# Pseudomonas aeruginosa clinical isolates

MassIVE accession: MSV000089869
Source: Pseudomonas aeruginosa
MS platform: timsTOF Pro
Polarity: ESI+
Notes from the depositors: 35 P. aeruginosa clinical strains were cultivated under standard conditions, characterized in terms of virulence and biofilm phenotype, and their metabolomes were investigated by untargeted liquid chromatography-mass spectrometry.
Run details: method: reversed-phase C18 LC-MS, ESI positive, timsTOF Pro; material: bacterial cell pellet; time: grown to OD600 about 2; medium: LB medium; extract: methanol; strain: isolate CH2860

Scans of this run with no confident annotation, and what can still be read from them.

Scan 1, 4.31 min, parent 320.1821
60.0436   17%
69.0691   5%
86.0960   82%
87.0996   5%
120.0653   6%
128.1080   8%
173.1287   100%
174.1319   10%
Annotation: C13H26N3O6+; most likely C13H25N3O6 as [M+H]+. No structure assigned. Likely class: Polypeptides.
Peaks:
60.0436 = C2H6NO+
69.0691 = C5H9+
86.0960 = C5H12N+
120.0653 = C4H10NO3+
128.1080 = C7H14NO+
173.1287 = C8H17N2O2+
Possible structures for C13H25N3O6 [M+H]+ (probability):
Ser-Ile-Thr, CCC(C)C(NC(=O)C(N)CO)C(=O)NC(C(=O)O)C(C)O, p=0.30
Ser-Leu-Thr, CC(C)CC(NC(=O)C(N)CO)C(=O)NC(C(=O)O)C(C)O, p=0.07
something else, p=0.63

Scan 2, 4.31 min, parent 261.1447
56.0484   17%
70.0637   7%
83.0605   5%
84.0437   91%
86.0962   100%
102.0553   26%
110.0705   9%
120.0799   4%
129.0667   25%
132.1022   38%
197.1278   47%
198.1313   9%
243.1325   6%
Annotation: Tentatively Glu-Leu, CC(C)CC(NC(=O)C(N)CCC(=O)O)C(=O)O or a related isomer (C11H20N2O5, [M+H]+). Likely class: Carboxylic acids and derivatives.
Peaks:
83.0605 = C4H7N2+
84.0437 = C4H6NO+
86.0962 = C5H12N+
102.0553 = C4H8NO2+
120.0799 = C8H10N+
129.0667 = C5H9N2O2+
132.1022 = C6H14NO2+
197.1278 = C10H17N2O2+ (CH2O2 + H2O lost)
Possible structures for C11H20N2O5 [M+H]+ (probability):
Glu-Leu, CC(C)CC(NC(=O)C(N)CCC(=O)O)C(=O)O, p=0.30
glutamylisoleucine, CCC(C)C(NC(=O)C(N)CCC(=O)O)C(=O)O, p=0.04
something else, p=0.66

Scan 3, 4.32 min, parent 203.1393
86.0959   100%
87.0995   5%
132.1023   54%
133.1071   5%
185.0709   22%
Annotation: C9H19N2O3+; most likely C9H18N2O3 as [M+H]+. No structure assigned. Likely class: Carboxylic acids and derivatives. This scan alone may not settle the call.
Peaks:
86.0959 = C5H12N+
132.1023 = C6H14NO2+ (C3H5NO lost)
Possible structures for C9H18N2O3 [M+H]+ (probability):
Ala-Leu, CC(C)CC(NC(=O)C(C)N)C(=O)O, p=0.07
Ala-Ile, CCC(C)C(NC(=O)C(C)N)C(=O)O, p=0.04
something else, p=0.89

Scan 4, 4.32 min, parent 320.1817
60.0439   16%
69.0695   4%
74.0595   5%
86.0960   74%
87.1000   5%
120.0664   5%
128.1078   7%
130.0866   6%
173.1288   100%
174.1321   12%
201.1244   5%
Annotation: C13H26N3O6+; most likely C13H25N3O6 as [M+H]+. No structure assigned. Likely class: Polypeptides.
Peaks:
60.0439 = C2H6NO+
69.0695 = C5H9+
74.0595 = C3H8NO+
86.0960 = C5H12N+
120.0664 = C4H10NO3+
128.1078 = C7H14NO+
130.0866 = C6H12NO2+
173.1288 = C8H17N2O2+
201.1244 = C9H17N2O3+
Possible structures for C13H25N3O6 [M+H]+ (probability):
Ser-Ile-Thr, CCC(C)C(NC(=O)C(N)CO)C(=O)NC(C(=O)O)C(C)O, p=0.30
Ser-Leu-Thr, CC(C)CC(NC(=O)C(N)CO)C(=O)NC(C(=O)O)C(C)O, p=0.07
something else, p=0.63

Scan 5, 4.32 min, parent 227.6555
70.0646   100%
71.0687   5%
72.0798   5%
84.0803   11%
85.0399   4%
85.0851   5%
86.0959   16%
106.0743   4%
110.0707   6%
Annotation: Not annotated.

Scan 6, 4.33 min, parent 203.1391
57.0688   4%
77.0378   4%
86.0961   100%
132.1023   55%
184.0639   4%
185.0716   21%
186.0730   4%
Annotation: C9H19N2O3+; most likely C9H18N2O3 as [M+H]+. No structure assigned. Likely class: Carboxylic acids and derivatives. This scan alone may not settle the call.
Peaks:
77.0378 = C6H5+
86.0961 = C5H12N+
132.1023 = C6H14NO2+ (C3H5NO lost)
Possible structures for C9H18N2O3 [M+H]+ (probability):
Ala-Leu, CC(C)CC(NC(=O)C(C)N)C(=O)O, p=0.23
H-Beta-Ala-Leu-OH, CC(C)CC(NC(=O)CCN)C(=O)O, p=0.17
Ala-Ile, CCC(C)C(NC(=O)C(C)N)C(=O)O, p=0.13
something else, p=0.47

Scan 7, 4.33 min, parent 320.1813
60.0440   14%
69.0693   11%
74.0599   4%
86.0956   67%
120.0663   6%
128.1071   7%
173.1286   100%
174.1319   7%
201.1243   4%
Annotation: C13H26N3O6+; most likely C13H25N3O6 as [M+H]+. No structure assigned. Likely class: Polypeptides.
Peaks:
60.0440 = C2H6NO+
69.0693 = C5H9+
74.0599 = C3H8NO+
86.0956 = C5H12N+
120.0663 = C4H10NO3+
128.1071 = C7H14NO+
173.1286 = C8H17N2O2+
201.1243 = C9H17N2O3+
Possible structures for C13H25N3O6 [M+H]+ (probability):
Ser-Ile-Thr, CCC(C)C(NC(=O)C(N)CO)C(=O)NC(C(=O)O)C(C)O, p=0.30
Ser-Leu-Thr, CC(C)CC(NC(=O)C(N)CO)C(=O)NC(C(=O)O)C(C)O, p=0.07
something else, p=0.63

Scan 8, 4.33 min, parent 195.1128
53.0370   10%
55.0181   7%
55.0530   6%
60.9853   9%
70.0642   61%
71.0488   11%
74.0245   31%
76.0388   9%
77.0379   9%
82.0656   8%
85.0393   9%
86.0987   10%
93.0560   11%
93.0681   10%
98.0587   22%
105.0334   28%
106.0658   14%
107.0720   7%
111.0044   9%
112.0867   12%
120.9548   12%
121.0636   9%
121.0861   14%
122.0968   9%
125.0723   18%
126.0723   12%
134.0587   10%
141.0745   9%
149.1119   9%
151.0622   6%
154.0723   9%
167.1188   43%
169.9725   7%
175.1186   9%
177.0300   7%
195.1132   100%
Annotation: C10H15N2O2+; most likely C10H14N2O2 as [M+H]+. No structure assigned.
Peaks:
55.0181 = C3H3O+
70.0642 = C4H8N+
71.0488 = C4H7O+
74.0245 = C2H4NO2+
76.0388 = C2H6NO2+
77.0379 = C6H5+
82.0656 = C5H8N+
85.0393 = C3H5N2O+
105.0334 = C7H5O+ (C3H10N2O lost)
106.0658 = C7H8N+ (C3H7NO2 lost)
122.0968 = C8H12N+ (C2H3NO2 lost)
151.0622 = C8H9NO2+•
167.1188 = C9H15N2O+ (CO lost)
195.1132 = C10H15N2O2+ precursor
Possible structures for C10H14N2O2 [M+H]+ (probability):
O=C1C2CCCN2C(=O)C2CCCN12, p=0.21
O=CN1C=C(C2CCCN2C=O)CC1, p=0.04
something else, p=0.75

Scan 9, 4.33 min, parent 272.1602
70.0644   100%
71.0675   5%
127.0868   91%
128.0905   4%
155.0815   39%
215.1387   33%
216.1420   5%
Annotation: Tentatively Gly-Pro-Val, CC(C)C(NC(=O)C1CCCN1C(=O)CN)C(=O)O or a related isomer (C12H21N3O4, [M+H]+). Likely class: Polypeptides.
Peaks:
70.0644 = C4H8N+
127.0868 = C6H11N2O+
155.0815 = C7H11N2O2+
215.1387 = C10H19N2O3+ (C2H3NO lost)
Possible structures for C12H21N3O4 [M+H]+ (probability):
Gly-Pro-Val, CC(C)C(NC(=O)C1CCCN1C(=O)CN)C(=O)O, p=0.68
something else, p=0.32

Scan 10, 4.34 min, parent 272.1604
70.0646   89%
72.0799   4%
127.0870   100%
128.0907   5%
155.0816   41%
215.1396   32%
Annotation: Tentatively Gly-Pro-Val, CC(C)C(NC(=O)C1CCCN1C(=O)CN)C(=O)O or a related isomer (C12H21N3O4, [M+H]+). Likely class: Polypeptides.
Peaks:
70.0646 = C4H8N+
72.0799 = C4H10N+
127.0870 = C6H11N2O+
155.0816 = C7H11N2O2+
215.1396 = C10H19N2O3+ (C2H3NO lost)
Possible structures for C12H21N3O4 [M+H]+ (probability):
Gly-Pro-Val, CC(C)C(NC(=O)C1CCCN1C(=O)CN)C(=O)O, p=0.68
something else, p=0.32

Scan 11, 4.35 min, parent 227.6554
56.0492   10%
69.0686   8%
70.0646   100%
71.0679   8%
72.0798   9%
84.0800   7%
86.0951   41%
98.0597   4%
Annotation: No confident match or formula.

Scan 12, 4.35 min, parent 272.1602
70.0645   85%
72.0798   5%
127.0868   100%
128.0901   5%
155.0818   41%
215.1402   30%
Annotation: Tentatively Gly-Pro-Val, CC(C)C(NC(=O)C1CCCN1C(=O)CN)C(=O)O or a related isomer (C12H21N3O4, [M+H]+). Likely class: Polypeptides.
Peaks:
70.0645 = C4H8N+
127.0868 = C6H11N2O+
155.0818 = C7H11N2O2+
215.1402 = C10H19N2O3+ (C2H3NO lost)
Possible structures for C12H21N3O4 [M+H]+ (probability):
Gly-Pro-Val, CC(C)C(NC(=O)C1CCCN1C(=O)CN)C(=O)O, p=0.68
something else, p=0.32

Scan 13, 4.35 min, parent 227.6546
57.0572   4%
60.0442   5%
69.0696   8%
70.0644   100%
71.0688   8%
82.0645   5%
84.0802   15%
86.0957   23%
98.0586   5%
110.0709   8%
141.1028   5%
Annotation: Unassigned.

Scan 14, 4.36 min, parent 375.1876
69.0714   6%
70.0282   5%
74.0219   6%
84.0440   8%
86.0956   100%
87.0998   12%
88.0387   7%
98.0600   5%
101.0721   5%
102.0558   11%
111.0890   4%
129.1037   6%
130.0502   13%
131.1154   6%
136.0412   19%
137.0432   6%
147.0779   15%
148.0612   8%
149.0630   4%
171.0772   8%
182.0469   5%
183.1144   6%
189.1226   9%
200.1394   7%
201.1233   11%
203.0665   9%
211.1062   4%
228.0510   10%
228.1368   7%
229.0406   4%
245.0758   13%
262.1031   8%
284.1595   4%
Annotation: C15H27N4O7+; most likely C15H26N4O7 as [M+H]+. No structure assigned. Likely class: Polypeptides.
Peaks:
70.0282 = C3H4NO+
84.0440 = C4H6NO+
86.0956 = C5H12N+
88.0387 = C3H6NO2+
98.0600 = C5H8NO+
102.0558 = C4H8NO2+
130.0502 = C5H8NO3+
148.0612 = C5H10NO4+
171.0772 = C7H11N2O3+
189.1226 = C8H17N2O3+
200.1394 = C9H18N3O2+
201.1233 = C9H17N2O3+
203.0665 = C7H11N2O5+
228.0510 = C9H10NO6+
245.0758 = C9H13N2O6+
262.1031 = C9H16N3O6+
284.1595 = C13H22N3O4+ (C2H5NO3 lost)
Possible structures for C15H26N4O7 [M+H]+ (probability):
Leu-Asn-Glu, CC(C)CC(N)C(=O)NC(CC(N)=O)C(=O)NC(CCC(=O)O)C(=O)O, p=0.27
Ile-Asn-Glu, CCC(C)C(N)C(=O)NC(CC(N)=O)C(=O)NC(CCC(=O)O)C(=O)O, p=0.06
something else, p=0.67

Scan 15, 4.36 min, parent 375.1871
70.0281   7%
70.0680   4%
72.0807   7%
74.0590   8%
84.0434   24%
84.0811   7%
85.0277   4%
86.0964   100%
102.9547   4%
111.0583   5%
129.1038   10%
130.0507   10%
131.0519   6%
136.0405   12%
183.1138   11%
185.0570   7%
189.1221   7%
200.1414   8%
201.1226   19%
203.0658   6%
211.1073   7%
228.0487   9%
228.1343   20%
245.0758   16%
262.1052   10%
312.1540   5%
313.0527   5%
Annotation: C15H27N4O7+; most likely C15H26N4O7 as [M+H]+. No structure assigned. Likely class: Polypeptides.
Peaks:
70.0281 = C3H4NO+
72.0807 = C4H10N+
84.0811 = C5H10N+
85.0277 = C4H5O2+
86.0964 = C5H12N+
130.0507 = C5H8NO3+
183.1138 = C9H15N2O2+
201.1226 = C9H17N2O3+
203.0658 = C7H11N2O5+
211.1073 = C10H15N2O3+
228.1343 = C10H18N3O3+
245.0758 = C9H13N2O6+
Possible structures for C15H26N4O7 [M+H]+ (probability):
Leu-Asn-Glu, CC(C)CC(N)C(=O)NC(CC(N)=O)C(=O)NC(CCC(=O)O)C(=O)O, p=0.27
Ile-Asn-Glu, CCC(C)C(N)C(=O)NC(CC(N)=O)C(=O)NC(CCC(=O)O)C(=O)O, p=0.06
something else, p=0.67

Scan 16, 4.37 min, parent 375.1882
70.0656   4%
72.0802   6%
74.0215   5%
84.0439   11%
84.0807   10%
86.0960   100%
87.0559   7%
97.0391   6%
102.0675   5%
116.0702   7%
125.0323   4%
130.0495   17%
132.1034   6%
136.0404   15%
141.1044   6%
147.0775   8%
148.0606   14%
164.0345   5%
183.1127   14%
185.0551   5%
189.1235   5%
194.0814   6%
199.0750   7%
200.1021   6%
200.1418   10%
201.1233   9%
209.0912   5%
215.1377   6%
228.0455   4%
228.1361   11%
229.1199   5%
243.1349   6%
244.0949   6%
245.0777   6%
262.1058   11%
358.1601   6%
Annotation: C15H27N4O7+; most likely C15H26N4O7 as [M+H]+. No structure assigned. Likely class: Polypeptides.
Peaks:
70.0656 = C4H8N+
72.0802 = C4H10N+
84.0439 = C4H6NO+
84.0807 = C5H10N+
86.0960 = C5H12N+
87.0559 = C3H7N2O+
97.0391 = C4H5N2O+
116.0702 = C5H10NO2+
130.0495 = C5H8NO3+
136.0404 = C7H6NO2+
147.0775 = C5H11N2O3+
148.0606 = C5H10NO4+
164.0345 = C8H6NO3+
183.1127 = C9H15N2O2+
185.0551 = C7H9N2O4+
189.1235 = C8H17N2O3+
194.0814 = C10H12NO3+
199.0750 = C13H11O2+
201.1233 = C9H17N2O3+
209.0912 = C10H13N2O3+
243.1349 = C11H19N2O4+
245.0777 = C9H13N2O6+
358.1601 = C15H24N3O7+ (NH3 lost)
Possible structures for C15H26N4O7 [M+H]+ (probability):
Leu-Asn-Glu, CC(C)CC(N)C(=O)NC(CC(N)=O)C(=O)NC(CCC(=O)O)C(=O)O, p=0.27
Ile-Asn-Glu, CCC(C)C(N)C(=O)NC(CC(N)=O)C(=O)NC(CCC(=O)O)C(=O)O, p=0.06
something else, p=0.67
